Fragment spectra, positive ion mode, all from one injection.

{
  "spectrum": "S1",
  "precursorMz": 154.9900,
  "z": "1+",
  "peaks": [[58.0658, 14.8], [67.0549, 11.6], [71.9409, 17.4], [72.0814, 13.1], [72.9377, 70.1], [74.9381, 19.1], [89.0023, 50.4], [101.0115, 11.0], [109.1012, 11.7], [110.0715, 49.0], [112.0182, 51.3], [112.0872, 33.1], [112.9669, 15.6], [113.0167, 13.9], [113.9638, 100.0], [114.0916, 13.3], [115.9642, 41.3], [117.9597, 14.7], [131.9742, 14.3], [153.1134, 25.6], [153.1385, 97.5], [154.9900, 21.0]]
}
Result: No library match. No confident formula. Elutes at 3.3 min.

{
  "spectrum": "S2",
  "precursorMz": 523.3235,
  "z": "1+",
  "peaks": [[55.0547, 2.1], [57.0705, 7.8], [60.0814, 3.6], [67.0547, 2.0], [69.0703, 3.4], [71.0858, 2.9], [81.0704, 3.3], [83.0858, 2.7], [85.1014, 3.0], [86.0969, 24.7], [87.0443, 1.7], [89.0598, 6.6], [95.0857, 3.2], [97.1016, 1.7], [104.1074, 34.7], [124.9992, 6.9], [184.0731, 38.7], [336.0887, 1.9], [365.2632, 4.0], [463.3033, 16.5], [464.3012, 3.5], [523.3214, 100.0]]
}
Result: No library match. No confident formula. Neutral losses: C2H4O2 to 463.3033. Low-mass fragments fit 104.1074 C5H14NO+, 95.0857 C7H11+, 89.0598 C4H9O2+, 86.0969 C5H12N+, 85.1014 C6H13+, 83.0858 C6H11+, 81.0704 C6H9+, 71.0858 C5H11+, 69.0703 C5H9+, 67.0547 C5H7+, 60.0814 C3H10N+, 57.0705 C4H9+, 55.0547 C4H7+. Elutes at 3.3 min.

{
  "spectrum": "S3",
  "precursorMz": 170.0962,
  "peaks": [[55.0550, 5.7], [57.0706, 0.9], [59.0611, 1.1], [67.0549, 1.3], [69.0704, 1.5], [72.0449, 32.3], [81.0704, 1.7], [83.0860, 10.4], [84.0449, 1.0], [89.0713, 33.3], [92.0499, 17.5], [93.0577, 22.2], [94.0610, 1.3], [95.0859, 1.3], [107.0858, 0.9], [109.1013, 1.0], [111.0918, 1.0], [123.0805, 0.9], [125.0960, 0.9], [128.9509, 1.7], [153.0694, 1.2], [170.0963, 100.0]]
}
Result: Composition C12H12N+; not identified further. Elutes at 3.4 min.

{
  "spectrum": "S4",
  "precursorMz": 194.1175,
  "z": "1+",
  "peaks": [[51.9408, 11.8], [58.0658, 25.5, "C3H8N+"], [81.0703, 6.1, "C6H9+"], [83.9302, 11.4], [85.9457, 9.0], [89.0601, 17.1], [93.0704, 6.1, "C7H9+"], [95.0859, 6.6, "C7H11+ (loss of C4H5NO2)"], [107.0494, 16.7, "C7H7O+ (loss of C4H9NO)"], [110.0715, 6.9], [113.9404, 7.4], [113.9638, 9.4], [125.9643, 18.9], [131.9512, 15.0], [135.0441, 92.0, "C8H7O2+ (loss of C3H9N)"], [136.0475, 7.1], [138.0660, 23.8], [140.9512, 11.0], [149.9613, 9.3], [154.9669, 12.3], [172.9774, 14.5], [194.1175, 100.0, "C11H16NO2+ precursor"]]
}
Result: Ion C11H16NO2+, likely [M+H]+ of C11H15NO2; structure open. Elutes at 3.4 min.

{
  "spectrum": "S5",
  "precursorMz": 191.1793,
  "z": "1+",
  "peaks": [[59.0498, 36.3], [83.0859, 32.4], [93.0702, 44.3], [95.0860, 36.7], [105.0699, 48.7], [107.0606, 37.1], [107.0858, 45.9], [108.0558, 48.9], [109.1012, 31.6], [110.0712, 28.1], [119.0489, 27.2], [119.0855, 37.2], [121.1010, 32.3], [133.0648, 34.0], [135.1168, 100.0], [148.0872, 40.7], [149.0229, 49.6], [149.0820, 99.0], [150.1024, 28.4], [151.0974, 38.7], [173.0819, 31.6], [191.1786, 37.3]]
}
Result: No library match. No confident formula. Neutral losses: C4H8 to 135.1168. Low-mass fragments fit 135.1168 C10H15+, 121.1010 C9H13+, 119.0855 C9H11+, 109.1012 C8H13+, 107.0858 C8H11+, 105.0699 C8H9+, 95.0860 C7H11+, 93.0702 C7H9+, 83.0859 C6H11+. Elutes at 3.4 min.

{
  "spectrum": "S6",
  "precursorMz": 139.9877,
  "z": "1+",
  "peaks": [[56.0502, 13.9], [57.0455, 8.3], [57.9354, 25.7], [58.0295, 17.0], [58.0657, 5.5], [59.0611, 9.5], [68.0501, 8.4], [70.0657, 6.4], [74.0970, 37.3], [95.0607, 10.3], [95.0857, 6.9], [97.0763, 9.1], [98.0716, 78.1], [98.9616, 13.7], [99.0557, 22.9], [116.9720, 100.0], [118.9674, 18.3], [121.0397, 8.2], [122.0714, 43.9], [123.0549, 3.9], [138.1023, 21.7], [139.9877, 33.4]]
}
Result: Likely inorganic or metal-containing ion. A better scan would help confirm this. Elutes at 3.4 min.

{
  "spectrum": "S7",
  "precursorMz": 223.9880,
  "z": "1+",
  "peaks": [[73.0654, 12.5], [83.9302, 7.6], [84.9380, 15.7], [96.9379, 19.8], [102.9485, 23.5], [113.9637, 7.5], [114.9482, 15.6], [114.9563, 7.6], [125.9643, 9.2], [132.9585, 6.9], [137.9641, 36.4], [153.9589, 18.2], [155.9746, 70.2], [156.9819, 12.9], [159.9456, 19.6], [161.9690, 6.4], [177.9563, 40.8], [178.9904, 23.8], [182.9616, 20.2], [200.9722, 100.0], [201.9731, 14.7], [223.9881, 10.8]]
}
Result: Likely inorganic or metal-containing ion. Elutes at 3.4 min.

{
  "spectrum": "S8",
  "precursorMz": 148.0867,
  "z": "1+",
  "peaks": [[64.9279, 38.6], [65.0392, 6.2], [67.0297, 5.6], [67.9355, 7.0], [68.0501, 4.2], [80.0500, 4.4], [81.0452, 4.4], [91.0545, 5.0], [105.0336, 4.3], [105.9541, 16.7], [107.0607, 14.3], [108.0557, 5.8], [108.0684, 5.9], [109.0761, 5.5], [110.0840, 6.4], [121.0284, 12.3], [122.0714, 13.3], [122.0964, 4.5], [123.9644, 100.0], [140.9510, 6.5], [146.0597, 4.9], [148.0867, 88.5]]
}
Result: Ion C8H10N3+, likely [M+H]+ of C8H9N3; structure open. Some main peaks are unassigned, so the spectrum may be mixed. Elutes at 3.4 min.

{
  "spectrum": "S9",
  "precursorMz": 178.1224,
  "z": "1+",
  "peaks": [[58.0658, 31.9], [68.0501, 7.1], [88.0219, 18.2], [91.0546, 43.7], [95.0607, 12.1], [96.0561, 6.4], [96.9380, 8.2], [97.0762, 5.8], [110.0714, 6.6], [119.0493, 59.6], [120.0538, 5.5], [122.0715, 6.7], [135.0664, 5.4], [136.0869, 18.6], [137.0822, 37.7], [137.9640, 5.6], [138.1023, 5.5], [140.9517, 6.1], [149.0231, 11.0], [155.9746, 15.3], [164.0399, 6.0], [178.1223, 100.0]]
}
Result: Composition C11H16NO+; not identified further. Elutes at 3.4 min.

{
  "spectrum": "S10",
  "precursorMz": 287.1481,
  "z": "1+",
  "peaks": [[57.0706, 6.4, "C4H9+"], [58.0659, 7.6], [67.0547, 2.3], [69.0341, 13.3, "C4H5O+"], [81.0704, 4.4, "C6H9+"], [88.0761, 2.1], [95.0856, 2.5], [108.0446, 1.8], [113.0599, 100.0, "C6H9O2+"], [114.0631, 4.4], [117.9592, 4.3], [118.9673, 2.4], [124.0871, 2.1], [212.8794, 5.9], [235.8947, 7.2], [240.8745, 1.9], [243.1186, 1.9], [245.8802, 2.0], [263.8905, 5.4], [285.2989, 11.9], [285.3292, 1.8], [287.1461, 7.2]]
}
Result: Tentatively C=C(C)C(=O)OCCOCCOCCOC(=O)C(=C)C (C14H22O6, [M+H]+). Elutes at 3.5 min.
Candidates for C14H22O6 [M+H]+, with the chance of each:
C=C(C)C(=O)OCCOCCOCCOC(=O)C(=C)C, p=0.61
not listed, p=0.39

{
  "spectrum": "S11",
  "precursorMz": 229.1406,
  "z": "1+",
  "peaks": [[55.0550, 8.8, "C4H7+"], [57.0707, 3.2, "C4H9+"], [67.0549, 12.2, "C5H7+"], [69.0705, 7.0, "C5H9+"], [81.0704, 11.5, "C6H9+"], [82.0658, 4.9], [83.0860, 9.4, "C6H11+"], [93.0703, 3.2, "C7H9+"], [95.0859, 22.4, "C7H11+"], [97.1016, 4.9, "C7H13+"], [107.0606, 7.3], [109.1014, 12.0, "C8H13+"], [116.9520, 2.8], [118.9674, 2.8], [124.0870, 16.2], [133.1012, 4.4, "C10H13+ (loss of H9NaO4)"], [148.0867, 12.4], [149.0815, 4.2, "C6H13O4+ (loss of C4H9Na)"], [175.1481, 11.7], [189.1136, 3.4], [193.1588, 6.4], [229.1408, 100.0, "C10H22NaO4+ precursor"]]
}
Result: Ion C10H22NaO4+, likely [M+Na]+ of C10H22O4; structure open. This ion alone may not settle the call. Elutes at 3.5 min.

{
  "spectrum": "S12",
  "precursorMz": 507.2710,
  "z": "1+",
  "peaks": [[55.0551, 2.4, "C4H7+"], [57.0707, 12.2, "C4H9+"], [57.9392, 2.5], [71.0863, 1.9, "C5H11+"], [81.0702, 3.7, "C6H9+"], [83.0861, 2.9, "C6H11+"], [85.1017, 2.6, "C6H13+"], [87.0443, 2.8, "C4H7O2+"], [89.0601, 8.3], [95.0858, 3.2, "C7H11+"], [95.0977, 2.0], [98.9848, 3.3], [133.0859, 3.3], [138.9598, 2.1], [199.8914, 2.5], [459.0858, 2.4], [462.9443, 2.3], [505.3462, 9.2], [507.2710, 100.0, "C29H40NaO6+ precursor"]]
}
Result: Ion formula probably C29H40NaO6+. This ion alone may not settle the call. Elutes at 3.5 min.

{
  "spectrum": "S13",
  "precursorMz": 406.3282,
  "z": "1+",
  "peaks": [[57.0706, 11.8, "C4H9+"], [67.0548, 3.7, "C5H7+"], [70.0659, 4.6, "C4H8N+"], [71.0861, 3.3, "C5H11+"], [73.0290, 3.2, "C3H5O2+"], [80.9480, 3.3], [81.0704, 4.5, "C6H9+"], [85.1018, 3.3, "C6H13+"], [89.0603, 3.9], [95.0859, 3.5, "C7H11+"], [133.0854, 4.4], [155.0105, 4.1], [158.8303, 3.2], [360.3233, 37.4, "C22H43NNaO+ (loss of CH2O2)"], [361.3242, 13.5], [406.3307, 100.0, "C23H45NNaO3+ precursor"]]
}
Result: Ion formula probably C23H45NNaO3+. A better scan would help confirm this. Elutes at 3.5 min.

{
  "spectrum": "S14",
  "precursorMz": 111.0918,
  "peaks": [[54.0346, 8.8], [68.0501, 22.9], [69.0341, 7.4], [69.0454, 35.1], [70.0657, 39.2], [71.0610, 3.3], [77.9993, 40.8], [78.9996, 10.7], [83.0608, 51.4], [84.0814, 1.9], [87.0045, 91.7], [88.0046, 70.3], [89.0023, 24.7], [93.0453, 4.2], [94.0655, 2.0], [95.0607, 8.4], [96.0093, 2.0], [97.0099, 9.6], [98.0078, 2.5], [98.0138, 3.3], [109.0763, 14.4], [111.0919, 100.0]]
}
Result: Composition C6H11N2+; not identified further. Elutes at 3.5 min.

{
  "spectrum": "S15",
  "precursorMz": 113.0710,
  "peaks": [[54.0346, 19.6, "C3H4N+ (loss of C2H5NO)"], [68.0500, 10.4, "C4H6N+ (loss of CH3NO)"], [69.0341, 20.8, "C4H5O+ (loss of CH4N2)"], [69.0705, 21.8], [70.0658, 43.6, "C4H8N+ (loss of HNCO)"], [71.0610, 9.1, "C3H7N2+ (loss of C2H2O)"], [72.0814, 5.6], [79.0548, 19.0], [79.9973, 6.2], [83.0609, 100.0, "C4H7N2+ (loss of CH2O)"], [84.0641, 6.0], [85.0765, 8.4, "C4H9N2+ (loss of CO)"], [86.0606, 8.8, "C4H8NO+ (loss of HCN)"], [88.0047, 23.2], [89.0023, 36.9], [90.0012, 6.8], [95.0609, 19.0, "C5H7N2+ (loss of H2O)"], [96.0811, 20.7], [97.0646, 6.4], [98.0077, 8.6], [111.0919, 49.8], [113.0713, 14.5, "C5H9N2O+ precursor"]]
}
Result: Ion C5H9N2O+, likely [M+H]+ of C5H8N2O; structure open. Elutes at 3.5 min.
Candidates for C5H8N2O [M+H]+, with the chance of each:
2H-pyrimidin-1-ylmethanol, OCN1C=CC=NC1, p=0.05
3-(2-oxoethylamino)propanenitrile, N#CCCNCC=O, p=0.05
not listed, p=0.90

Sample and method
Mass spectrometer: Q Exactive
Study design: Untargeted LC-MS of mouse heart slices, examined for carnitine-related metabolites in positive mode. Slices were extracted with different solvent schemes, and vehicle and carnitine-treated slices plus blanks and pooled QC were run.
Run type: blank
Method: C8 column, positive mode, Q Exactive
Data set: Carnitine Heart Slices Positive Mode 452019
